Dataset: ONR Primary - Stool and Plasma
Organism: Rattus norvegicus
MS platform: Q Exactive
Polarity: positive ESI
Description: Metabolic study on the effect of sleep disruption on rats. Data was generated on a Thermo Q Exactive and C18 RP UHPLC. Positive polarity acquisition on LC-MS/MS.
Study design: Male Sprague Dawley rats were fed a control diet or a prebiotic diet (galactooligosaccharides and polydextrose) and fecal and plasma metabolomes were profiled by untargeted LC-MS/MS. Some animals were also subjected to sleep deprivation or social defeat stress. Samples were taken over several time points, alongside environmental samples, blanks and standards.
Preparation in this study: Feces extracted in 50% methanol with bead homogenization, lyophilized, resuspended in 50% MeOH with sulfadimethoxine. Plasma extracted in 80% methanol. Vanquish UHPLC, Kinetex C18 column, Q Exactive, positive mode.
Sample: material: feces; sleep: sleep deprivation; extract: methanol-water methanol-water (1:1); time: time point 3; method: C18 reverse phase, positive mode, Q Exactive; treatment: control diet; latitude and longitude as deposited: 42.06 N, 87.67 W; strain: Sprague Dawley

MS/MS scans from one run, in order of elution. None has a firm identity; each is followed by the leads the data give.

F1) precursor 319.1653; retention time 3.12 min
+ (≤ 10 %)	302.1603	256.1323 [C16H18NO2+ (CH5NO2 lost)]	273.1599 [C16H21N2O2+ (CH2O2 lost)]	81.0702 [C6H9+]	269.3041	180.1030	203.1456
++ (10–30 %)	150.0910 [C9H12NO+]	89.0602	124.0761 [C7H10NO+]	86.0971 [C5H12N+]	196.0960 [C10H14NO3+]	246.1360 [C14H18N2O2+•]	195.0893 [C10H13NO3+•]
+++ (30–70 %)	301.1538 [C17H21N2O3+ (H2O lost)]	257.1649 [C16H21N2O+ (CH2O3 lost)]
++++ (> 70 %)	319.1652 [C17H23N2O4+ (precursor)]
Assignment: Likely formula C17H22N2O4 ([M+H]+, ion C17H23N2O4+). A better scan would help confirm this. Confidence 0.85.

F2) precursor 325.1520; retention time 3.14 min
+ (≤ 10 %)	281.1622 [C16H22N2NaO+ (CO2 lost)]	203.0867	182.0806 [C9H12NO3+]	184.0737 [C10H11NNaO+]	126.0917 [C7H12NO+]	103.9035	143.0852	102.0941	309.0673	209.0616	115.9701	136.0760	70.0659
++ (10–30 %)	146.0575 [C7H9NNaO+]	164.0708 [C9H10NO2+]	325.1551 [C17H22N2NaO3+ (precursor)]
++++ (> 70 %)	202.0836 [C10H13NNaO2+]
Assignment: Likely formula C17H22N2O3 ([M+Na]+, ion C17H22N2NaO3+). Confidence 0.70.

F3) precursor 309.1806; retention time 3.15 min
+ (≤ 10 %)	55.0550 [C4H7+]	81.0705 [C6H9+]	263.1755	292.1743	99.0805	95.0858	86.0749	234.0497	163.8567	255.3214
++ (10–30 %)	309.1823 [C16H25N2O4+ (precursor)]
+++ (30–70 %)	291.1700 [C16H23N2O3+ (H2O lost)]	83.0860 [C6H11+]	166.0862 [C9H12NO2+]
++++ (> 70 %)	126.0914 [C7H12NO+]
Assignment: Tentative composition C16H25N2O4+. This spectrum alone may not be enough to confirm it. Confidence 0.69.

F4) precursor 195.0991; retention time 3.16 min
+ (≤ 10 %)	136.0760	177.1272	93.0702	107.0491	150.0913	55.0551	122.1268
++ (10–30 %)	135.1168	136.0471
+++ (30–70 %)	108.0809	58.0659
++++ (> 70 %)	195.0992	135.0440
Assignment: Tentative composition C9H16NaO3+. Another ion of the same compound would help confirm this.

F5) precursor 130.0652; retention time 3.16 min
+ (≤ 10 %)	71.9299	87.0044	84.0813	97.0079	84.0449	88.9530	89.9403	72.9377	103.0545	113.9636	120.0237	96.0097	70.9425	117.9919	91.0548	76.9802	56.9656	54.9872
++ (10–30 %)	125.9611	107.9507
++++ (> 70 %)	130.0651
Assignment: Tentative composition C9H8N+.

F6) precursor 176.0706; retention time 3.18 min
+ (≤ 10 %)	119.0857	131.0686	105.0700	131.0856	93.0701	133.1009	121.1010	129.0700
++ (10–30 %)	176.0700 [C10H10NO2+ (precursor)]
++++ (> 70 %)	130.0651 [C9H8N+ indolylmethyl (quinolinium)]
Assignment: [M+H]+ of C10H9NO2, probably Indole-3-acetic acid, O=C(O)Cc1c[nH]c2ccccc12. Confidence 0.76.
Candidates for C10H9NO2 [M+H]+, with the chance of each: 0.76 Indole-3-acetic acid, O=C(O)Cc1c[nH]c2ccccc12 | 0.24 other

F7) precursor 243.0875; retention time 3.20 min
+ (≤ 10 %)	81.0703	196.1694	197.1326	107.0854	92.8639	56.9656	203.1040	67.0547 [C5H7+]	146.8715
++ (10–30 %)	216.0761 [C11H10N3O2+ (HCN lost)]	172.0868 [C10H10N3+ (C2HNO2 lost)]
++++ (> 70 %)	243.0873 [C12H11N4O2+ (precursor)]
Assignment: Tentatively lumichrome, Cc1cc2nc3[nH]c(=O)[nH]c(=O)c3nc2cc1C (C12H10N4O2, [M+H]+). Class: Pteridines and derivatives. Confidence 0.56.
Candidates for C12H10N4O2 [M+H]+, with the chance of each: 0.56 lumichrome, Cc1cc2nc3[nH]c(=O)[nH]c(=O)c3nc2cc1C | 0.11 Cc1cc(C)c2nc3c(=O)[nH][nH]c(=O)c3nc2c1 | 0.05 Cc1nc2cc3c(=O)[nH][nH]c(=O)c3cc2nc1C | 0.04 6,7-dimethyl-1H-benzo[g]pteridine-2,4-dione, Cc1ccc2nc3[nH]c(=O)[nH]c(=O)c3nc2c1C | 0.24 other

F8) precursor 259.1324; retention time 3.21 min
+ (≤ 10 %)	187.1077	196.1694	214.1793	200.1165	126.0912	213.1274
++ (10–30 %)	199.1116 [C14H15O+ (C2H4O2 lost)]	244.1092 [C15H16O3+•]
+++ (30–70 %)	259.1324 [C16H19O3+ (precursor)]
++++ (> 70 %)	186.1038 [C13H14O+•]
Assignment: Likely formula C16H18O3 ([M+H]+, ion C16H19O3+). Confidence 0.79.

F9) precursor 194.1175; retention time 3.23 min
+ (≤ 10 %)	135.0800 [C9H11O+ (C2H5NO lost)]	133.1008 [C10H13+ (CH3NO2 lost)]	147.1168	175.1119	135.1162 [C10H15+ (CHNO2 lost)]	166.1226 [C10H16NO+ (CO lost)]	149.0952 [C10H13O+ (CH3NO lost)]	105.0699 [C8H9+ (C3H7NO2 lost)]	177.1266	107.0491 [C7H7O+ (C4H9NO lost)]	147.0802 [C10H11O+ (CH5NO lost)]	136.0471	184.7777	149.0597 [C9H9O2+ (C2H7N lost)]	119.0857 [C9H11+ (C2H5NO2 lost)]	189.9855	162.0673	148.0759 [C9H10NO+ (C2H6O lost)]	189.0428	158.0709	134.0589	135.0700
++ (10–30 %)	58.0659 [C3H8N+]
+++ (30–70 %)	135.0440 [C8H7O2+ (C3H9N lost)]
++++ (> 70 %)	194.1173 [C11H16NO2+ (precursor)]
Assignment: Tentatively (4-carboxyphenyl)methyl-trimethylazanium, C[N+](C)(C)Cc1ccc(C(=O)O)cc1 (C11H16NO2, [M]+). Confidence 0.50.
Candidates for C11H16NO2 [M]+, with the chance of each: 0.50 (4-carboxyphenyl)methyl-trimethylazanium, C[N+](C)(C)Cc1ccc(C(=O)O)cc1 | 0.06 (3-carboxyphenyl)methyl-trimethylazanium, C[N+](C)(C)Cc1cccc(C(=O)O)c1 | 0.44 other

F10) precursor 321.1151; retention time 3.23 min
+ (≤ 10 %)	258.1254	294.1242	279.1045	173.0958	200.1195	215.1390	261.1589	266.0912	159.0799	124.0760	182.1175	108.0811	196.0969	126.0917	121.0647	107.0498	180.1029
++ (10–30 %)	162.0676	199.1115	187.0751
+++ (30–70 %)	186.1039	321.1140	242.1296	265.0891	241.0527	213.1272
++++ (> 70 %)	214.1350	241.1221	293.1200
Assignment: Formula candidates: C17H21O4S+ (score 0.88, explains 89%). If right, neutral C17H20O4S, [M+H]+. If C17H21O4S+: fragments: 293.1200 C16H21O3S+, 279.1045 C15H19O3S+, 265.0891 C14H17O3S+, 241.1221 C16H17O2+, 241.0527 C11H13O4S+, 213.1272 C15H17O+, 199.1115 C14H15O+, 187.0751 C12H11O2+, 173.0958 C12H13O+, 159.0799 C11H11O+. Precursor loses CO to 293.1200.

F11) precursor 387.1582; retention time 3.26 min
+ (≤ 10 %)	126.0920 [C7H12NO+]	181.1053	369.2411	93.0703 [C7H9+]	367.6748	86.0970 [C5H12N+]	214.8933
++++ (> 70 %)	180.1017 [C10H14NO2+]
Assignment: Tentative composition C17H27N2O6S+. A better scan would help confirm this. Confidence 0.80.

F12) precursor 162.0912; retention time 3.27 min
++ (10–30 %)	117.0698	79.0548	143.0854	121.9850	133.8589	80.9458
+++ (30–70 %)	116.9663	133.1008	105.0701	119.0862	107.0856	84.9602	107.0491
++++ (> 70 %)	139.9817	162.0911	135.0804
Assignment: Composition C10H12NO+; not identified further.

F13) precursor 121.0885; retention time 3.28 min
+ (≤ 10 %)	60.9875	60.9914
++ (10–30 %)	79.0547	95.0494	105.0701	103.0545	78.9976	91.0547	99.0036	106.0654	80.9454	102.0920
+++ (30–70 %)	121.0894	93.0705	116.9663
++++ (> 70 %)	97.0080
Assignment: Small ions: 106.0654 C7H8N+, 105.0701 C8H9+, 93.0705 C7H9+, 91.0547 C7H7+, 79.0547 C6H7+. Commonly read as 91.0547 (benzyl or tropylium), though other structures fit.

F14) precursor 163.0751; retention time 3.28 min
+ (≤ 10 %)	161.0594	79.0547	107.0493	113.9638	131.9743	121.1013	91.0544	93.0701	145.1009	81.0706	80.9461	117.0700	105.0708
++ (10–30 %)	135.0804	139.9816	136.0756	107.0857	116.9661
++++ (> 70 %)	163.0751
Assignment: Composition C10H11O2+; not identified further.

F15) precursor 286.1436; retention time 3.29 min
+ (≤ 10 %)	286.1424 [C17H20NO3+ (precursor)]	126.0925	93.0703 [C7H9+]	69.9396
++ (10–30 %)	138.0906 [C8H12NO+ from *NCCc1ccc(O)cc1]	107.0494 [C7H7O+ hydroxybenzyl]
++++ (> 70 %)	121.0649 [C8H9O+ from *CCc1ccc(O)cc1]
Assignment: [M+H]+ of C17H19NO3, probably 3-(4-hydroxyphenyl)-N-[2-(4-hydroxyphenyl)ethyl]propanamide, O=C(CCc1ccc(O)cc1)NCCc1ccc(O)cc1. Class: Phenols. Confidence 0.72.
Candidates for C17H19NO3 [M+H]+, with the chance of each: 0.72 3-(4-hydroxyphenyl)-N-[2-(4-hydroxyphenyl)ethyl]propanamide, O=C(CCc1ccc(O)cc1)NCCc1ccc(O)cc1 | 0.28 other
